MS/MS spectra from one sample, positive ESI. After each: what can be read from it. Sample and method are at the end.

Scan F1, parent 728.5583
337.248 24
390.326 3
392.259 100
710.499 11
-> Likely the lipid PE 36:1 (C41H80NO8P, [M+H-H2O]+). A better scan would help confirm this. (p = 0.76). Eluted at 1321 s.
Annotated peaks: 392.259 C26H34NO2+

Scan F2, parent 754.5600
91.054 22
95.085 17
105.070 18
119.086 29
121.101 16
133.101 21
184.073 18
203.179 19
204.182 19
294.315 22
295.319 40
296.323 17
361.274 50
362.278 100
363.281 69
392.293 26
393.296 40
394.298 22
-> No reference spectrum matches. No formula scored well. By mass alone: 133.101 C10H13+, 121.101 C9H13+, 119.086 C9H11+, 105.070 C8H9+, 95.085 C7H11+, 91.054 C7H7+. Often a marker: 91.054 (benzyl or tropylium); isomers are possible. Eluted at 1308 s.

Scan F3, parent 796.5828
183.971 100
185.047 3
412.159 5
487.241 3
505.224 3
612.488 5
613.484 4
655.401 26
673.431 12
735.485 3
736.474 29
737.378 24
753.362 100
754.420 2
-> Ion formula probably C45H83NO8P+. A better scan would help confirm this. Some main peaks are unassigned, so the spectrum may be mixed. Eluted at 1190 s.

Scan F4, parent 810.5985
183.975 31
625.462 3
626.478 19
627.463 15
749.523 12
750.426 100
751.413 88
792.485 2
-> Ion formula probably C46H85NO8P+. A better scan would help confirm this. Some main peaks are unassigned, so the spectrum may be mixed. Eluted at 1252 s.

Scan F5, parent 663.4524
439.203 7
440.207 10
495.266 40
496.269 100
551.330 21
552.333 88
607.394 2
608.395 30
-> Likely Tris(2,4-di-tert-butylphenyl)phosphate, CC(C)(C)c1ccc(OP(=O)(Oc2ccc(C(C)(C)C)cc2C(C)(C)C)Oc2ccc(C(C)(C)C)cc2C(C)(C)C)c(C(C)(C)C)c1 (C42H63O4P, [M+H]+). Eluted at 1268 s.

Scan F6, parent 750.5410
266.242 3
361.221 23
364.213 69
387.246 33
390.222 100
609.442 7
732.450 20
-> Ion formula probably C43H77NO7P+. A better scan would help confirm this. Eluted at 1213 s.

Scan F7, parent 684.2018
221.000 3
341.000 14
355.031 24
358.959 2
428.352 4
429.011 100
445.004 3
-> Likely siloxane background ion. A better scan would help confirm this. (p = 0.93). Eluted at 1299 s.

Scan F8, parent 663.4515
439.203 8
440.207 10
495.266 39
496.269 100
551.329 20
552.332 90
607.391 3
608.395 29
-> Likely Tris(2,4-di-tert-butylphenyl)phosphate, CC(C)(C)c1ccc(OP(=O)(Oc2ccc(C(C)(C)C)cc2C(C)(C)C)Oc2ccc(C(C)(C)C)cc2C(C)(C)C)c(C(C)(C)C)c1 (C42H63O4P, [M+H]+). Eluted at 1260 s.

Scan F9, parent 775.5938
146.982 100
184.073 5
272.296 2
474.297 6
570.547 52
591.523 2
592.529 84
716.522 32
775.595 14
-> Ion formula probably C42H84N2O8P+. A better scan would help confirm this. (p = 0.74). Eluted at 1168 s.
Annotated peaks: 775.595 C42H84N2O8P+ precursor | 716.522 C39H75NO8P+ | 592.529 C37H70NO4+ | 474.297 C24H45NO6P+ | 184.073 C5H15NO4P+

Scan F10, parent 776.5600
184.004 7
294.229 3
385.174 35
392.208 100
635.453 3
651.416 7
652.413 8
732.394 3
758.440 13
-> Ion formula C45H79NO7P+; adduct and structure open. A better scan would help confirm this. Eluted at 1284 s.

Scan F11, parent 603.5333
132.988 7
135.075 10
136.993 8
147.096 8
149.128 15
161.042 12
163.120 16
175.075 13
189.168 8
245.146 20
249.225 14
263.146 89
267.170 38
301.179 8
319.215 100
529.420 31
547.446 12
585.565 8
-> Ion formula C39H71O4+; adduct and structure open. A better scan would help confirm this. Some main peaks are unassigned, so the spectrum may be mixed. Eluted at 1274 s.

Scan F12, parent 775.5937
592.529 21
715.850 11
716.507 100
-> Ion formula probably C42H84N2O8P+. Eluted at 1160 s.

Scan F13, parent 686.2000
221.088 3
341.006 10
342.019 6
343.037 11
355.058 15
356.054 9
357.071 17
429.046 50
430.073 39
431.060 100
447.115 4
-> Likely siloxane background ion. A better scan would help confirm this. (p = 0.93). Eluted at 1290 s.

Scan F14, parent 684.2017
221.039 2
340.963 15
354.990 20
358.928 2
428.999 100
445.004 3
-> Likely siloxane background ion. A better scan would help confirm this. (p = 0.93). Eluted at 1290 s.

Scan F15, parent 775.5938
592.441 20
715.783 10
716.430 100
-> Ion formula probably C42H84N2O8P+. A better scan would help confirm this. Some main peaks are unassigned, so the spectrum may be mixed. Eluted at 1168 s.

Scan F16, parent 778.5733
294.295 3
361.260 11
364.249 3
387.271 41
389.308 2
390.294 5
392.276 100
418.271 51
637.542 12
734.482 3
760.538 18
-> Ion formula probably C45H81NO7P+. A better scan would help confirm this. Eluted at 1310 s.

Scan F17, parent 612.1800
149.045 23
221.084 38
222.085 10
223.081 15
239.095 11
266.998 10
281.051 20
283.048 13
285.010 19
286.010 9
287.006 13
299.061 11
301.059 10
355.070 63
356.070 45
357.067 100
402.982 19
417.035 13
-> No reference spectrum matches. No formula scored well. By mass alone: 149.045 C5H9O5+. Eluted at 1213 s.

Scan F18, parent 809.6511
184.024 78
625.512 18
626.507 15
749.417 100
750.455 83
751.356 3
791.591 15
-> Ion formula probably C47H90N2O6P+. A better scan would help confirm this. Some main peaks are unassigned, so the spectrum may be mixed. Eluted at 1271 s.

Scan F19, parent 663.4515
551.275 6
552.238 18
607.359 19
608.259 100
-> Ion formula C42H64O4P+; adduct and structure open. A better scan would help confirm this. Some main peaks are unassigned, so the spectrum may be mixed. Eluted at 1260 s.

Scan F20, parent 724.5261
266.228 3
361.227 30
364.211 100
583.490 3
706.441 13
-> Ion formula probably C41H75NO7P+. Eluted at 1205 s.

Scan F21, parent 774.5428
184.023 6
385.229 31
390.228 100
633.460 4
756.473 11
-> Ion formula C45H77NO7P+; adduct and structure open. A better scan would help confirm this. Eluted at 1190 s.

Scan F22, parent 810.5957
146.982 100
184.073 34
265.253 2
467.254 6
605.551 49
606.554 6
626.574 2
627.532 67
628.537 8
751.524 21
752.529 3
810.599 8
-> Ion formula C44H86NNaO8P+; adduct and structure open. A better scan would help confirm this. (p = 0.90). Eluted at 1319 s.
Annotated peaks: 810.599 C44H86NNaO8P+ precursor | 751.524 C41H77NaO8P+ | 627.532 C39H72NaO4+ | 605.551 C39H73O4+ | 467.254 C23H41NaO6P+ | 146.982 C2H5NaO4P+

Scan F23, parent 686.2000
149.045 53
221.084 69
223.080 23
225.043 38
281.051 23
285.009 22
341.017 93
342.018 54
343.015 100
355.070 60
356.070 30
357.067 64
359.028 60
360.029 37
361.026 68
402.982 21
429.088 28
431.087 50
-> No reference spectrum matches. No formula scored well. By mass alone: 149.045 C5H9O5+. Eluted at 1290 s.

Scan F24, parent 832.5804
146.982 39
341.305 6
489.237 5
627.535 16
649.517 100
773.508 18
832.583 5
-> Tentatively the lipid PC 38:4 (C46H84NO8P, [M+Na]+). (p = 0.50). Eluted at 1248 s.
Annotated peaks: 832.583 C46H84NNaO8P+ precursor | 773.508 C43H75NaO8P+ | 627.535 C41H71O4+ | 489.237 C25H39NaO6P+ | 341.305 C21H41O3+ | 146.982 C2H5NaO4P+

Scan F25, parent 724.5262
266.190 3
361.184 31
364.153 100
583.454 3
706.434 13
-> Ion formula probably C41H75NO7P+. A better scan would help confirm this. (p = 0.79). Eluted at 1215 s.
Annotated peaks: 364.153 C15H27NO7P+

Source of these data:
Species: Homo sapiens
Acquired on: LTQ Velos ETD
Clinical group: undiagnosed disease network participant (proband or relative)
Method: LC-MS/MS lipidomics, positive mode
Material: blood plasma
Title: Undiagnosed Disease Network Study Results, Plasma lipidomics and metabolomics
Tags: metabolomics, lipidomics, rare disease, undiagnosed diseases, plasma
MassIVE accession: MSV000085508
